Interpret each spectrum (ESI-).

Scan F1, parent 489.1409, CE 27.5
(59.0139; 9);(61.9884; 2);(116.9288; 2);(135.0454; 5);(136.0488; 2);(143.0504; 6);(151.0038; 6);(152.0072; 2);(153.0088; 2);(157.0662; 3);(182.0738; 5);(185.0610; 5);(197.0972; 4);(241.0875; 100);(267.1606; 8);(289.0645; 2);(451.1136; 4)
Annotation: Likely formula C24H26O11 ([M-H]-, ion C24H25O11-). (p = 0.82).
Annotated peaks: m/z 241.0875 C15H13O3- | m/z 197.0972 C14H13O- | m/z 185.0610 C12H9O2- | m/z 143.0504 C10H7O- | m/z 135.0454 C8H7O2- | m/z 59.0139 C2H3O2-

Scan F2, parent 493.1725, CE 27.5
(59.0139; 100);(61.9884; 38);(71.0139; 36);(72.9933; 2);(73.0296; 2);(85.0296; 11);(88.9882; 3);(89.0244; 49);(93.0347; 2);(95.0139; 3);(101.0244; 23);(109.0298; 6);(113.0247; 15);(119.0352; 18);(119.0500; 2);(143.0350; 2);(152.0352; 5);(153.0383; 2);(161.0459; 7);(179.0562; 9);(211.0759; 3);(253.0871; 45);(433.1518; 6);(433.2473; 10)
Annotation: Tentative composition C24H29O11-. (p = 0.86).
Annotated peaks: m/z 433.1518 C22H25O9- (loss of C2H4O2) | m/z 253.0871 C16H13O3- | m/z 179.0562 C6H11O6- | m/z 161.0459 C6H9O5- | m/z 119.0352 C4H7O4- | m/z 113.0247 C5H5O3- | m/z 109.0298 C6H5O2- | m/z 101.0244 C4H5O3- | m/z 89.0244 C3H5O3- | m/z 85.0296 C4H5O2- | m/z 71.0139 C3H3O2- | m/z 59.0139 C2H3O2-

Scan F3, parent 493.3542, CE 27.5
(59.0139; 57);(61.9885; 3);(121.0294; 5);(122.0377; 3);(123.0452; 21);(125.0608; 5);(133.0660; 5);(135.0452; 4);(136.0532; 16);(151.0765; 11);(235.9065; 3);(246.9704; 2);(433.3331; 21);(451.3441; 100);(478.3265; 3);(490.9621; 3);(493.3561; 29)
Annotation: Tentative composition C29H49O6-. (p = 0.90).
Annotated peaks: m/z 493.3561 precursor | m/z 451.3441 C27H47O5- (loss of C2H2O) | m/z 433.3331 C27H45O4- (loss of C2H4O2) | m/z 151.0765 C9H11O2- | m/z 136.0532 C8H8O2-• | m/z 135.0452 C8H7O2- | m/z 133.0660 C9H9O- | m/z 125.0608 C7H9O2- | m/z 123.0452 C7H7O2- | m/z 121.0294 C7H5O2- | m/z 59.0139 C2H3O2-

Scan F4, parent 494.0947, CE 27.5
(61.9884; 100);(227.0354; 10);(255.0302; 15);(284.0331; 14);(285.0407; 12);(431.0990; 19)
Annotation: Formula candidates: C21H20NO13- (100% of fragment height); C22H24NO8S2- (100% of fragment height). Assuming C21H20NO13-: assigned ions: 285.0407 C15H9O6-, 227.0354 C13H7O4-. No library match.

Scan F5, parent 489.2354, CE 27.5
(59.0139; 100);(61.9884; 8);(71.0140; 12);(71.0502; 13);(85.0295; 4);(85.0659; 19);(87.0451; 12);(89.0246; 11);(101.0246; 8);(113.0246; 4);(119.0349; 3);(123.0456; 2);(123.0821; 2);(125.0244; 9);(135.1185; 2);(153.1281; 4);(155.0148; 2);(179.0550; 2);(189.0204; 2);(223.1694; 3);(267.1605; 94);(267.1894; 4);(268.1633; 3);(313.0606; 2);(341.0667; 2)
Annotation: Likely formula C21H34O9 ([M+CH3COO]-, ion C23H37O11-). (p = 0.84).
Annotated peaks: m/z 267.1605 C15H23O4- | m/z 125.0244 C6H5O3- | m/z 101.0246 C4H5O3- | m/z 89.0246 C3H5O3- | m/z 87.0451 C4H7O2- | m/z 85.0659 C5H9O- | m/z 71.0502 C4H7O- | m/z 71.0140 C3H3O2- | m/z 59.0139 C2H3O2-

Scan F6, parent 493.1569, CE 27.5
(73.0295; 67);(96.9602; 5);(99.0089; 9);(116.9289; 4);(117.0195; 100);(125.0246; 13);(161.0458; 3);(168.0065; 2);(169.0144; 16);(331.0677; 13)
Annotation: Formula candidates: C20H29O14- (90% of fragment height); C21H25N4O10- (90% of fragment height). Assuming C20H29O14-: peaks explained: 331.0677 C13H15O10-, 169.0144 C7H5O5-, 125.0246 C6H5O3-, 117.0195 C4H5O4-, 99.0089 C4H3O3-, 73.0295 C3H5O2-. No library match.

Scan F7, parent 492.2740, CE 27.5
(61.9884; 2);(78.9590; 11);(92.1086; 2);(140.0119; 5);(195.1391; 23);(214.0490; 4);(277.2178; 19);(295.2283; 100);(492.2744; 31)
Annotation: Tentatively the lipid LPE 18:2;O (C23H44NO8P, [M-H]-). (p = 0.90).
Annotated peaks: m/z 492.2744 precursor | m/z 295.2283 C18H31O3- | m/z 277.2178 C18H29O2- | m/z 195.1391 C12H19O2- | m/z 140.0119 C2H7NO4P- | m/z 78.9590 O3P-

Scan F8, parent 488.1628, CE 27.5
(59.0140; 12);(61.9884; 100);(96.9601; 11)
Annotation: Low-mass fragments fit 59.0140 C2H3O2-. Formula candidates: C20H31N3O7PS- (100% of fragment height). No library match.

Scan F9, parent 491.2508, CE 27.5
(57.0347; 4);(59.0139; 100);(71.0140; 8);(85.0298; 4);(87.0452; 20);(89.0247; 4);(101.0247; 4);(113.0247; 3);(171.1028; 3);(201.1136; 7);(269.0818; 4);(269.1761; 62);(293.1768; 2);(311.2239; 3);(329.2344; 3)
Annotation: Likely formula C21H36O9 ([M+CH3COO]-, ion C23H39O11-). (p = 0.72).
Annotated peaks: m/z 269.1761 C15H25O4- | m/z 201.1136 C10H17O4- | m/z 101.0247 C4H5O3- | m/z 89.0247 C3H5O3- | m/z 87.0452 C4H7O2- | m/z 85.0298 C4H5O2- | m/z 71.0140 C3H3O2- | m/z 59.0139 C2H3O2- | m/z 57.0347 C3H5O-

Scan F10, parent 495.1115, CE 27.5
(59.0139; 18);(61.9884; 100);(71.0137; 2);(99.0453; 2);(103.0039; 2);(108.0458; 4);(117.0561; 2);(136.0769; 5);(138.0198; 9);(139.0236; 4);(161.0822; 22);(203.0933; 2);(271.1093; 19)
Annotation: Low-mass fragments fit 161.0822 C7H13O4-, 59.0139 C2H3O2-. Formula candidates: C17H23N2O15- (93% of fragment height). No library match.

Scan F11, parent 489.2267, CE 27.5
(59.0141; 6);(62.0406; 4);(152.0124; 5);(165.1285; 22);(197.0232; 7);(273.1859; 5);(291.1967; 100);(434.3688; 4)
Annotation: Likely formula C24H38O8 ([M+Cl]-, ion C24H38ClO8-). (p = 0.82).
Annotated peaks: m/z 291.1967 C18H27O3- | m/z 273.1859 C18H25O2- | m/z 197.0232 C6H10ClO5- | m/z 165.1285 C11H17O- | m/z 59.0141 C2H3O2-

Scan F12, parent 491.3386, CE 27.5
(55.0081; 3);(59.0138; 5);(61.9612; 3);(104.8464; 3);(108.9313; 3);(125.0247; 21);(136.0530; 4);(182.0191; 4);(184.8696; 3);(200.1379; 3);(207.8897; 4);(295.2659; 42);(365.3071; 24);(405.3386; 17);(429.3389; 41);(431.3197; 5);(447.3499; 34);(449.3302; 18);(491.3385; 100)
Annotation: Tentative composition C29H47O6-. (p = 0.69).
Annotated peaks: m/z 491.3385 precursor | m/z 447.3499 C28H47O4- (loss of CO2) | m/z 429.3389 C28H45O3- (loss of CH2O3) | m/z 405.3386 C26H45O3- (loss of C3H2O3) | m/z 365.3071 C23H41O3- | m/z 125.0247 C6H5O3- | m/z 59.0138 C2H3O2-

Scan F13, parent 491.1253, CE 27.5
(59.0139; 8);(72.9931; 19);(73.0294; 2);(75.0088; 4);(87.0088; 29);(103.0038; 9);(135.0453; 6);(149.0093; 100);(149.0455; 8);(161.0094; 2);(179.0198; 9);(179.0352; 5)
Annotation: Formula candidates: C16H27O17- (100% of fragment height); C27H24O7P- (100% of fragment height). Assuming C16H27O17-: main product ions: 179.0352 C9H7O4-, 179.0198 C5H7O7-, 149.0455 C5H9O5-, 149.0093 C4H5O6-, 135.0453 C8H7O2-, 103.0038 C3H3O4-, 87.0088 C3H3O3-, 75.0088 C2H3O3-, 72.9931 C2HO3-, 59.0139 C2H3O2-. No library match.

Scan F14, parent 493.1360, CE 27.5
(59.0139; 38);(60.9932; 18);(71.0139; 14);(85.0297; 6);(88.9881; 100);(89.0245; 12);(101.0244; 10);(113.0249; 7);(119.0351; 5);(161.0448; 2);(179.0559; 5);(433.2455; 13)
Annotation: Tentative composition C23H25O12-. (p = 0.80).
Annotated peaks: m/z 179.0559 C6H11O6- | m/z 119.0351 C4H7O4- | m/z 113.0249 C5H5O3- | m/z 101.0244 C4H5O3- | m/z 89.0245 C3H5O3- | m/z 88.9881 C2HO4- | m/z 85.0297 C4H5O2- | m/z 71.0139 C3H3O2- | m/z 60.9932 CHO3- | m/z 59.0139 C2H3O2-

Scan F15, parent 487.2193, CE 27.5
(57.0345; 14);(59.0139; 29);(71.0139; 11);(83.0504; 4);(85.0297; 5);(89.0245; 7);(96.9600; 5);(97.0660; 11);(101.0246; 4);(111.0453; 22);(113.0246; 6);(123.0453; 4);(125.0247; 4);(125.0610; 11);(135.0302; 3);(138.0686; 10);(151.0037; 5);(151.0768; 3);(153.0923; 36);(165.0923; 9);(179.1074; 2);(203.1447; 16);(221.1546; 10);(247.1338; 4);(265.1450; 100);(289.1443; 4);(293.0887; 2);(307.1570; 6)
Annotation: Tentative composition C23H35O11-. (p = 0.89).
Annotated peaks: m/z 289.1443 C17H21O4- | m/z 265.1450 C15H21O4- | m/z 247.1338 C15H19O3- | m/z 221.1546 C14H21O2- | m/z 203.1447 C14H19O- | m/z 165.0923 C10H13O2- | m/z 153.0923 C9H13O2- | m/z 125.0610 C7H9O2- | m/z 125.0247 C6H5O3- | m/z 113.0246 C5H5O3- | m/z 111.0453 C6H7O2- | m/z 97.0660 C6H9O- | m/z 89.0245 C3H5O3- | m/z 85.0297 C4H5O2- | m/z 83.0504 C5H7O- | m/z 71.0139 C3H3O2- | m/z 59.0139 C2H3O2- | m/z 57.0345 C3H5O-

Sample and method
Study organism: Cercis glabra
MS platform: Q Exactive
Title: Reference metabolome of Cercis glabra, several tissues, redundant spectra removed
